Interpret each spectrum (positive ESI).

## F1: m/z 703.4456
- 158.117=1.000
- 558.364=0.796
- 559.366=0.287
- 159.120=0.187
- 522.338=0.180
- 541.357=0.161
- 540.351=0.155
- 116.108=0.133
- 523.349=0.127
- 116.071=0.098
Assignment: By mass alone: 116.108 C6H14NO+, 116.071 C5H10NO2+. No formula scored well. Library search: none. tR 3.8 min.

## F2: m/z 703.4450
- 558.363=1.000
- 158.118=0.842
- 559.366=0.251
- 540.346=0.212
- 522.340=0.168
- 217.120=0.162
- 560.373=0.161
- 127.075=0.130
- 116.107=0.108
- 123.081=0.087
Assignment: Ranked ion formulas (unconfirmed): C41H59N4O6+ (score 0.09, explains 91%). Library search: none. tR 3.8 min.

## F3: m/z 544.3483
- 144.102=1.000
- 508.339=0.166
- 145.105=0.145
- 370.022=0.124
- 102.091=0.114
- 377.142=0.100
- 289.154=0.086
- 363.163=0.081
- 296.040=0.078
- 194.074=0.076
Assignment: Best ion formula, uncertain: C28H50NO9+. tR 3.9 min.
Annotated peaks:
  363.163 C16H27O9+
  144.102 C7H14NO2+
  102.091 C5H12NO+

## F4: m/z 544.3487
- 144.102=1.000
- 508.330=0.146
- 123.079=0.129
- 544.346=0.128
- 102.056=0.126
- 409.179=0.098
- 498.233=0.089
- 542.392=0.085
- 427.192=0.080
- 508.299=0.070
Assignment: Best ion formula, uncertain: C28H50NO9+. tR 3.9 min.
Annotated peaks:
  544.346 precursor
  508.330 C28H46NO7+ loss of 2 H2O
  144.102 C7H14NO2+
  123.079 C8H11O+

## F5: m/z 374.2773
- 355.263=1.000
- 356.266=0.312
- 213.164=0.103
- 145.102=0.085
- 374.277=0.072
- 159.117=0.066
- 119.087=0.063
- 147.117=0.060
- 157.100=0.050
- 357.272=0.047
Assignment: By mass alone: 159.117 C12H15+, 147.117 C11H15+, 145.102 C11H13+, 119.087 C9H11+. No formula scored well. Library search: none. tR 3.9 min.

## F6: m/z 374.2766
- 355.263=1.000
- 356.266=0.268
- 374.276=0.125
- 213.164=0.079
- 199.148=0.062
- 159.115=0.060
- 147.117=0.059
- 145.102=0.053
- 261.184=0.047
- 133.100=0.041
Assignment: By mass alone: 147.117 C11H15+, 145.102 C11H13+. No formula scored well. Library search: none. tR 3.9 min.

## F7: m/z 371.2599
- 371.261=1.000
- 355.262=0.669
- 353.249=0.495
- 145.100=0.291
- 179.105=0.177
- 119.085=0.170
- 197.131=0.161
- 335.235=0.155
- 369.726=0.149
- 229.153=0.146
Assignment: Best ion formula, uncertain: C24H35O3+. May be an in-source fragment. tR 4.0 min.

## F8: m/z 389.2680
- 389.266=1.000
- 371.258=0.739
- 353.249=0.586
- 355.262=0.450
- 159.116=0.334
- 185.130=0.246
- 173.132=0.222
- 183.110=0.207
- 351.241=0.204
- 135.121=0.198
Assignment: Composition C24H37O4+; not identified further. tR 4.0 min.

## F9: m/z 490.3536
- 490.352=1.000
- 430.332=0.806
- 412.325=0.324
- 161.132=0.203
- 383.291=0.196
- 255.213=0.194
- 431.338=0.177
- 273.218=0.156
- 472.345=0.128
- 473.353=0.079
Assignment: Ion C29H48NO5+, likely [M+H]+ of C29H47NO5; structure open. tR 4.0 min.
Annotated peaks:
  490.352 precursor
  472.345 C29H46NO4+ loss of H2O
  430.332 C27H44NO3+ loss of C2H4O2
  255.213 C19H27+
  161.132 C12H17+
Candidates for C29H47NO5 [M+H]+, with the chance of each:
  CC(=O)OC1CC(CO)CNC12OC1CC3C4CCC5CC(O)CCC5(C)C4CCC3(C)C1C2C (in silico), p=15%
  CC(=O)OC1CCC2(C)C(CCC3C2CCC2(C)C3CC3OC4(NCC(CO)CC4O)C(C)C32)C1 (in silico), p=3%
  something else, p=82%

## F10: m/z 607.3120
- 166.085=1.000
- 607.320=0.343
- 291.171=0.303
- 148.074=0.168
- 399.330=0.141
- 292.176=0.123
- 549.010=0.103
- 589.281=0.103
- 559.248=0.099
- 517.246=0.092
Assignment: Best ion formula, uncertain: C33H43N4O7+. A better scan would help confirm this. tR 4.1 min.
Annotated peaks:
  607.320 precursor
  517.246 C29H33N4O5+ loss of C4H10O2
  291.171 C16H23N2O3+

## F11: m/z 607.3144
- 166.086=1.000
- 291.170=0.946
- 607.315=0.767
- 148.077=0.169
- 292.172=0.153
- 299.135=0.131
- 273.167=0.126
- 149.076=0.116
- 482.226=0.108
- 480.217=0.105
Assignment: Best ion formula, uncertain: C33H43N4O7+. A better scan would help confirm this. tR 4.1 min.
Annotated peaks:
  607.315 precursor
  482.226 C26H32N3O6+
  299.135 C12H19N4O5+
  291.170 C16H23N2O3+
  166.086 C9H12NO2+
  148.077 C9H10NO+

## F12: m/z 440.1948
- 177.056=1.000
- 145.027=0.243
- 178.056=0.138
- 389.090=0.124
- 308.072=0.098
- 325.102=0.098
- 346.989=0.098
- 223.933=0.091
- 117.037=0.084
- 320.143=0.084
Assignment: Best ion formula, uncertain: C21H30NO9+. A better scan would help confirm this. tR 4.1 min.
Annotated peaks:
  177.056 C10H9O3+
  145.027 C9H5O2+

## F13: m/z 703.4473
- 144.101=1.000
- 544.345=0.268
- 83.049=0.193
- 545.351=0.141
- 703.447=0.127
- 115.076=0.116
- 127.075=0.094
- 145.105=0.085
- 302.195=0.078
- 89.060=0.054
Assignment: By mass alone: 115.076 C6H11O2+, 89.060 C4H9O2+. No formula scored well. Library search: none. tR 4.1 min.

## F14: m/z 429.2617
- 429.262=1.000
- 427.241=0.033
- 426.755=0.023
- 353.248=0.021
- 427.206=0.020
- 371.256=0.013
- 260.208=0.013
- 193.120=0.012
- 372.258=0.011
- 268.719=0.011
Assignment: Best ion formula, uncertain: C24H38NaO5+. tR 4.2 min.

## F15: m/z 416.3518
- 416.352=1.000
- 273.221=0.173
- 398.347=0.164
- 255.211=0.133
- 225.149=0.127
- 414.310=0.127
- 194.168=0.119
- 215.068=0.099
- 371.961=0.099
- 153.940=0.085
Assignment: Tentatively Tomatidine, CC1CCC2(NC1)OC1CC3C4CCC5CC(O)CCC5(C)C4CCC3(C)C1C2C or a related isomer (C27H45NO2, [M+H]+). tR 4.4 min.

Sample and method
Source: Homo sapiens
Mass spectrometer: impact
Method: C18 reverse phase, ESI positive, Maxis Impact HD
Time: day 18
Material: feces
Clinical group: healthy
Extract: ethanol-water (9:1)
Study: Malawi Legume Study
Repository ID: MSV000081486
